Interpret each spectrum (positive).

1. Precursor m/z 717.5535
very strong (above 70% of base peak): m/z 184.0731 [C5H15NO4P+]
medium (10-30%): m/z 124.9998 [C2H6O4P+]; 86.0969 [C5H12N+]
weak (below 10%): m/z 717.5527 [C39H78N2O7P+ (precursor)]; 306.2802; 60.0814
What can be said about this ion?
Ion formula probably C39H78N2O7P+. tR 10.3 min.

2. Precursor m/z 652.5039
very strong (above 70% of base peak): m/z 120.0808 [C8H10N+]
strong (30-70%): m/z 180.1016 [C10H14NO2+]
medium (10-30%): m/z 607.4424; 606.4385 [C38H58N2O4+•]
weak (below 10%): m/z 608.4391; 428.3513; 326.1629; 242.1056; 89.0602
What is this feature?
Ion formula probably C40H66N3O4+. Estimated probability 0.69. tR 10.3 min.

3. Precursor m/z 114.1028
very strong (above 70% of base peak): m/z 71.0610 [C3H7N2+ (C2H5N lost)]
strong (30-70%): m/z 114.1027 [C5H12N3+ (precursor)]
medium (10-30%): m/z 96.0811; 88.9371; 72.0814 [C4H10N+ (CH2N2 lost)]
weak (below 10%): m/z 97.0846; 72.0450; 70.0658 [C4H8N+ (CH4N2 lost)]; 58.0659 [C3H8N+ (C2H4N2 lost)]; 56.0502; 55.0186
Annotation?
C5H12N3+; most likely C5H11N3 as [M+H]+. No structure assigned. Estimated probability 0.73. tR 10.3 min.

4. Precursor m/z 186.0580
very strong (above 70% of base peak): m/z 186.0578 [C8H12NO2S+ (precursor)]
medium (10-30%): m/z 106.0654 [C7H8N+ (CH4O2S lost)]
weak (below 10%): m/z 168.0472 [C8H10NOS+ (H2O lost)]; 130.1589; 93.0577 [C6H7N+•]; 88.0220 [C3H6NS+ (C5H6O2 lost)]; 84.9602
Annotation?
Ion formula probably C8H12NO2S+. Estimated probability 0.62. tR 10.3 min.

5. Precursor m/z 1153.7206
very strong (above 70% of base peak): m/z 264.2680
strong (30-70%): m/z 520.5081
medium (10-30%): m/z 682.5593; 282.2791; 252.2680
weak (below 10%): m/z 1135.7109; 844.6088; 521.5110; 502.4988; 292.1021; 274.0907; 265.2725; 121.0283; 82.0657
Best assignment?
The ion is C57H105N2O21+. tR 10.3 min.

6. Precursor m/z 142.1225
very strong (above 70% of base peak): m/z 84.0813 [C5H10N+ (C3H6O lost)]
strong (30-70%): m/z 142.1225 [C8H16NO+ (precursor)]; 58.0659 [C3H8N+ (C5H8O lost)]
weak (below 10%): m/z 100.1124 [C6H14N+ (C2H2O lost)]; 92.0219; 83.0860 [C6H11+ (C2H5NO lost)]; 72.0449 [C3H6NO+ (C5H10 lost)]; 71.0609; 60.0451 [C2H6NO+ (C6H10 lost)]
What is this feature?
C8H16NO+; most likely C8H15NO as [M+H]+. No structure assigned. Estimated probability 0.72. tR 10.4 min.

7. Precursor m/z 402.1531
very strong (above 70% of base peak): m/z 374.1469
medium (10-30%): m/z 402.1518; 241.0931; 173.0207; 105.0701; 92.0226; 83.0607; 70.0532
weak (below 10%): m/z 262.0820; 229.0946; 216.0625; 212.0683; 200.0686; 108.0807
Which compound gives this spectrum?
Small ions: 108.0807 C7H10N+, 105.0701 C8H9+, 83.0607 C4H7N2+. Formula candidates: C15H22ClN9NaO+ 0.41. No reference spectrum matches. tR 10.4 min.

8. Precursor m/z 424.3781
very strong (above 70% of base peak): m/z 282.3153 [C19H40N+]
strong (30-70%): m/z 424.3771 [C26H50NO3+ (precursor)]; 382.3678 [C24H48NO2+ (C2H2O lost)]; 92.0204
medium (10-30%): m/z 95.0857 [C7H11+]; 90.9770; 89.0602; 71.0862 [C5H11+]; 57.0707 [C4H9+]
weak (below 10%): m/z 172.8763; 109.1008 [C8H13+]; 52.0771
What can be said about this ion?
Ion formula probably C26H50NO3+. Estimated probability 0.63. tR 10.4 min.

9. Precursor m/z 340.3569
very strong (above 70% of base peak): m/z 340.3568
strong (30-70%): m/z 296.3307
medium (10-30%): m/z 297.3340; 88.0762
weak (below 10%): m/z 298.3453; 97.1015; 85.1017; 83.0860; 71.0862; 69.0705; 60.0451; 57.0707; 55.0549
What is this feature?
The ion is C22H46NO+. tR 10.4 min.

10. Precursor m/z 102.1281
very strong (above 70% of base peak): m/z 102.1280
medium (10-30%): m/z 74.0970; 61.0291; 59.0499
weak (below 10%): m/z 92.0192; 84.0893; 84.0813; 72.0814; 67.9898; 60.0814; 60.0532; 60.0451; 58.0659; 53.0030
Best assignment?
Ion formula probably C6H16N+. tR 10.4 min.

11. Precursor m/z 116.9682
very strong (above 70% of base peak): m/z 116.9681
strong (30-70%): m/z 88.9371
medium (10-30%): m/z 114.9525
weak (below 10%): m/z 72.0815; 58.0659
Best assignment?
Likely inorganic or metal-containing ion. Estimated probability 0.80. tR 10.4 min.

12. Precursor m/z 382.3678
very strong (above 70% of base peak): m/z 382.3672 [C24H48NO2+ (precursor)]
medium (10-30%): m/z 341.3611; 340.3567; 85.0653 [C5H9O+]; 60.0452 [C2H6NO+]; 58.0659 [C3H8N+]
weak (below 10%): m/z 338.3419 [C22H44NO+ (C2H4O lost)]; 298.3103 [C19H40NO+ (C5H8O lost)]; 282.3156 [C19H40N+]; 100.0759 [C5H10NO+]; 87.0446 [C4H7O2+]; 71.0861 [C5H11+]; 69.0706 [C5H9+]; 57.0705 [C4H9+]
What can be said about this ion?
Ion formula probably C24H48NO2+. Estimated probability 0.84. tR 10.4 min.

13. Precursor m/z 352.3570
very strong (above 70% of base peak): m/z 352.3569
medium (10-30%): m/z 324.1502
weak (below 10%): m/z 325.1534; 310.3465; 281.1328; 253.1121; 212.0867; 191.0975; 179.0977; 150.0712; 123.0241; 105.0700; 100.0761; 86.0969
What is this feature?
Mass differences fit C2H2O to 310.3465. Small ions: 105.0700 C8H9+, 100.0761 C5H10NO+, 86.0969 C5H12N+. Often a marker: 86.0969 (leucine or isoleucine immonium); isomers are possible. No confident formula. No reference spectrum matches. tR 10.5 min.

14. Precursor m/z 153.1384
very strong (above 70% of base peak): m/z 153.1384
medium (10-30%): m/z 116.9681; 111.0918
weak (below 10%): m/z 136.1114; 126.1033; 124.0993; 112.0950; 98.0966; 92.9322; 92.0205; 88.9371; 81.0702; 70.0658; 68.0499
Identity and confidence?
The ion is C9H17N2+. tR 10.5 min.

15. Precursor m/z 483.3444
very strong (above 70% of base peak): m/z 483.3439 [C29H48NaO4+ (precursor)]
medium (10-30%): m/z 129.0550 [C6H9O3+]; 101.0600 [C5H9O2+]; 85.1017 [C6H13+]; 71.0861 [C5H11+]; 57.0708 [C4H9+]
weak (below 10%): m/z 455.7707; 441.3011; 337.7761; 111.0443 [C6H7O2+]; 104.8977; 102.0165; 83.0493 [C5H7O+]; 73.0291 [C3H5O2+]
Annotation?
C29H48NaO4+; most likely C29H48O4 as [M+Na]+. No structure assigned. Class: Benzene and substituted derivatives. Another ion of the same compound would help confirm this. Estimated probability 0.87. tR 10.5 min.

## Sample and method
Species: Homo sapiens
Acquired on: Q-Exactive MS
Study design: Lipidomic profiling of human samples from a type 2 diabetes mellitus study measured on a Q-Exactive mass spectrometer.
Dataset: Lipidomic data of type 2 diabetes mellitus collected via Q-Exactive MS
Tags: metabolomics
